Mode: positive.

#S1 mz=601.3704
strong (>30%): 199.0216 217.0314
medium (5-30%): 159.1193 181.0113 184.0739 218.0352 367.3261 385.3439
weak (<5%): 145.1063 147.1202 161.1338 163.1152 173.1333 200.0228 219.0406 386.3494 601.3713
Best ion formula, uncertain: C33H54NaO8+. A better scan would help confirm this. Observed at 395 s.
Peak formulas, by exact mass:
- 601.3713 precursor
- 217.0314 C6H10NaO7+
- 199.0216 C6H8NaO6+

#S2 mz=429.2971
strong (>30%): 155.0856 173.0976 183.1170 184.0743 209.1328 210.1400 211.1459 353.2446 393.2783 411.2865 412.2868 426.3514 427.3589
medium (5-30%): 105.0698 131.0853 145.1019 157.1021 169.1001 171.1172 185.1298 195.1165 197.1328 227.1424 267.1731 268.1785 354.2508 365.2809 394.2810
Precursor loses H2O to 411.2865, 2 H2O to 393.2783, CH2O2 + H2O to 365.2809. Small ions: 171.1172 C13H15+, 155.0856 C12H11+, 145.1019 C11H13+, 131.0853 C10H11+, 105.0698 C8H9+. Observed at 363 s.

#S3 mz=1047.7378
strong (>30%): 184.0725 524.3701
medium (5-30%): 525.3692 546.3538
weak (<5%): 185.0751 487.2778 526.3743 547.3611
Best ion formula, uncertain: C52H109N2O14P2+. Likely class: Glycerophospholipids. Observed at 379 s.

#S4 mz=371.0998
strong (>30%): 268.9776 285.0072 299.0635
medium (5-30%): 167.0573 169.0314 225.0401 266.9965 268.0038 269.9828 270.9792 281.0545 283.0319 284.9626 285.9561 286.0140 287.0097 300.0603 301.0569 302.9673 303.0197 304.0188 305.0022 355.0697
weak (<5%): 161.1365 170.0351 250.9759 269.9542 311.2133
Reads as siloxane background ion. Observed at 459 s.

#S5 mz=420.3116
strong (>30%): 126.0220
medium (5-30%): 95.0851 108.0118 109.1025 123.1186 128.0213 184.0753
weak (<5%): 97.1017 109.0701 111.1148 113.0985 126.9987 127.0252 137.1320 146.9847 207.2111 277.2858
Ion C22H46NO4S+, likely [M+H]+ of C22H45NO4S; structure open. Likely class: Fatty Acyls. Observed at 455 s.
Peak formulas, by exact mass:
- 137.1320 C10H17+
- 126.0220 C2H8NO3S+
- 108.0118 C2H6NO2S+
- 95.0851 C7H11+
Candidates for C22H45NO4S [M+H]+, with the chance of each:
- N-eicosanoyl-taurine, CCCCCCCCCCCCCCCCCCCC(=O)NCCS(=O)(=O)O (21%)
- something else (79%)

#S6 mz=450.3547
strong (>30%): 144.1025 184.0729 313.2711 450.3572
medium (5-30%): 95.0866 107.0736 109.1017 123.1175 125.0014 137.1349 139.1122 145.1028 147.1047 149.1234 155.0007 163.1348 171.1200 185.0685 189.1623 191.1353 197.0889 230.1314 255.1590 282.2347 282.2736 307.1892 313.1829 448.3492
Small ions: 144.1025 C7H14NO2+, 139.1122 C9H15O+, 123.1175 C9H15+, 109.1017 C8H13+. Observed at 351 s.

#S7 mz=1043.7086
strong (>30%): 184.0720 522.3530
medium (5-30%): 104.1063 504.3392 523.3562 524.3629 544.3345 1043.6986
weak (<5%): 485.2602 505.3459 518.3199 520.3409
Ion formula C52H105N2O14P2+; adduct and structure open. Much of the strong signal is not assigned to this ion. Observed at 364 s.

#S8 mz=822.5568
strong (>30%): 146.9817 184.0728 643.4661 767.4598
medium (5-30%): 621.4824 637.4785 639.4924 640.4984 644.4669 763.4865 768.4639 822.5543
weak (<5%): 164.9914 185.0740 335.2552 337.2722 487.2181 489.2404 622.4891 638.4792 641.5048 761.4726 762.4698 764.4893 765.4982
Probably PC 38:6;O, C46H80NO9P, as [M+H]+. Observed at 516 s.
Peak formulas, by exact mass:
- 763.4865 C43H72O9P+ (C3H9N lost)
- 638.4792 C40H64NO5+ (C6H17O4P lost)
- 337.2722 C21H37O3+

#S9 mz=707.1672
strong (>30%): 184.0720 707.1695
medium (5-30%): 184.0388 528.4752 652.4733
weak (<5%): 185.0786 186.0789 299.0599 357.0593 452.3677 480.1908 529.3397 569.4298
Reads as siloxane background ion. A better scan would help confirm this. Observed at 515 s.

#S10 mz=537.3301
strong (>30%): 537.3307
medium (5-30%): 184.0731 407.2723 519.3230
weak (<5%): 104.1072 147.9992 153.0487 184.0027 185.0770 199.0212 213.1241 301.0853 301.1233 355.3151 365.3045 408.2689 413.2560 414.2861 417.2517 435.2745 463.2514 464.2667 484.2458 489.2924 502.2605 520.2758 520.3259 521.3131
Precursor loses H2O to 519.3230. Small ions: 104.1072 C5H14NO+. Observed at 409 s.

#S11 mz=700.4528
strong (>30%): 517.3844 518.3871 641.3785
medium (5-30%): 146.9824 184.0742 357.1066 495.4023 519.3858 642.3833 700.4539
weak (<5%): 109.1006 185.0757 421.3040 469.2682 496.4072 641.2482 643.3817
Ion C35H68NNaO9P+, likely [M+Na]+ of C35H68NO9P; structure open. Likely class: Glycerophospholipids. Observed at 436 s.
Peak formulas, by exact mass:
- 700.4539 precursor
- 641.3785 C32H59NaO9P+ (C3H9N lost)
- 146.9824 C2H5NaO4P+

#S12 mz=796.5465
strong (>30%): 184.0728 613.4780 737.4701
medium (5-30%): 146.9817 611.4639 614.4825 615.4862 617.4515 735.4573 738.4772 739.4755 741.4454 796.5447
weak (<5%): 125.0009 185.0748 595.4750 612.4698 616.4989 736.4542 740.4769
Best ion formula, uncertain: C42H80NNaO9P+. Observed at 514 s.
Peak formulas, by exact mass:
- 796.5447 precursor
- 738.4772 C39H72NaO9P+•
- 737.4701 C39H71NaO9P+ (C3H9N lost)
- 146.9817 C2H5NaO4P+

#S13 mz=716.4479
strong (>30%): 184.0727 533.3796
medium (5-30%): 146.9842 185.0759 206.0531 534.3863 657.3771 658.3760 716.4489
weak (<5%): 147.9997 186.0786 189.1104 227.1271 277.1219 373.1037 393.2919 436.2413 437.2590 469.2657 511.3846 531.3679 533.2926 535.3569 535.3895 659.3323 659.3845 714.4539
Best ion formula, uncertain: C35H68NNaO10P+. Observed at 416 s.
Peak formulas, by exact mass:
- 716.4489 precursor
- 657.3771 C32H59NaO10P+ (C3H9N lost)
- 436.2413 C18H40NNaO7P+
- 146.9842 C4H4O4P+

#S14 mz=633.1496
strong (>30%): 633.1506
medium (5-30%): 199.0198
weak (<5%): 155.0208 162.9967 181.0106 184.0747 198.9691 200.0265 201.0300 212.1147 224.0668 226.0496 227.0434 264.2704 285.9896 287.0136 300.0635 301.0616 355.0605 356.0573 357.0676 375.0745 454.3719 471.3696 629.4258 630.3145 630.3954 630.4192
Reads as siloxane background ion. A better scan would help confirm this. Observed at 489 s.

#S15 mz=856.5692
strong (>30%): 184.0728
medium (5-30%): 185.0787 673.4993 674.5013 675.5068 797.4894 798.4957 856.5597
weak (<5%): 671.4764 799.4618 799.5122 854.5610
Best ion formula, uncertain: C44H84NNaO11P+. Observed at 445 s.
Peak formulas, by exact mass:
- 856.5597 precursor
- 799.5122 C41H77NaO11P+ (C3H7N lost)
- 797.4894 C41H75NaO11P+ (C3H9N lost)

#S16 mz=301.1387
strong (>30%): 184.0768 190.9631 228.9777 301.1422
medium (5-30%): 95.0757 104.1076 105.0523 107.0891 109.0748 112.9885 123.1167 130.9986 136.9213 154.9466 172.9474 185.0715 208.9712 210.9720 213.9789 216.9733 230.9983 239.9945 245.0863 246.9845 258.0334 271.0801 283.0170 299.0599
Small ions: 123.1167 C9H15+, 104.1076 C5H14NO+. Observed at 382 s.

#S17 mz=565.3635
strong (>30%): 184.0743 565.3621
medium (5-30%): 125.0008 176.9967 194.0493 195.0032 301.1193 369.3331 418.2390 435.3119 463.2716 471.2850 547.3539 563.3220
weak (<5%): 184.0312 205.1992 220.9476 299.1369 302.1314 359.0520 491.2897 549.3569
Precursor loses H2O to 547.3539. Ranked ion formulas (unconfirmed): C31H53N2O5S+ (80% of fragment height). Observed at 443 s.

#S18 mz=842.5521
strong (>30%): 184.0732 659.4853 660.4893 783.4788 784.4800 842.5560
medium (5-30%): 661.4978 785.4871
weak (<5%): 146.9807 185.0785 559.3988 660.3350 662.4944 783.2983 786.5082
Best ion formula, uncertain: C43H82NNaO11P+. Likely class: Glycerophospholipids. Observed at 442 s.
Peak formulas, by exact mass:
- 842.5560 precursor
- 785.4871 C40H75NaO11P+ (C3H7N lost)
- 783.4788 C40H73NaO11P+ (C3H9N lost)
- 146.9807 C2H5NaO4P+
Candidates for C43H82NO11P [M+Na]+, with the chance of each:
- CCCCCCCCCCCCCCC(=O)OCC(COP(=O)([O-])OCC[N+](C)(C)C)OC(=O)CCCCCCC1C(O)CC(O)C1C=CC(O)CCCCC (5%)
- CCCCCCCCCCCCCCC(=O)OC(COC(=O)CCCCCCC1C(O)CC(O)C1C=CC(O)CCCCC)COP(=O)([O-])OCC[N+](C)(C)C (5%)
- something else (90%)

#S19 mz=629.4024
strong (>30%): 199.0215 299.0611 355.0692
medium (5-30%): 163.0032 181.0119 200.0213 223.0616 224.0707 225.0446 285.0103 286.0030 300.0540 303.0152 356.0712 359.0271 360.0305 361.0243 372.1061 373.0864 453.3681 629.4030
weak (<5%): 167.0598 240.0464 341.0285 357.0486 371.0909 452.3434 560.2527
Reads as siloxane background ion. Observed at 488 s.

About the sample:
Source given for the study: animalia
Acquired on: maXis
Preparation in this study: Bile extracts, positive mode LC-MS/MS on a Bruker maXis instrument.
Material: bile
Method: positive mode LC-MS/MS, maXis
Data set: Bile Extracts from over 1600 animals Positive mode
Keywords: Bile Acids, Animals, Bile Salts
MassIVE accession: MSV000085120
